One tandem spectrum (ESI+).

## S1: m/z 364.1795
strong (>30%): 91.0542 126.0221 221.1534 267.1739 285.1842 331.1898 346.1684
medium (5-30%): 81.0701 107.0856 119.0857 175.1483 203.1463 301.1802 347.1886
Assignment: Neutral losses: H2O to 346.1684. Tentatively the lipid FA 14:2;O2 amide of taurine (C16H29NO6S, [M+H]+). This scan alone may not settle the call. Confidence 0.62. Eluted at 205 s.

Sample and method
Source: Mus musculus
Acquired on: Q-Exactive
Preparation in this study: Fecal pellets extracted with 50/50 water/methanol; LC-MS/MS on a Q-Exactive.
Run details: time: collection 10; setting: In chamber; latitude and longitude as deposited: 32.84 N, 117.26 W; material: feces; cage: 5; genotype: LDLR knockout; dose: 6 weeks; treatment: intermittent hypoxia (IHH); extract: 50/50 water/methanol; medium: high-fat diet
Study: Mouse Fecal Metabolites
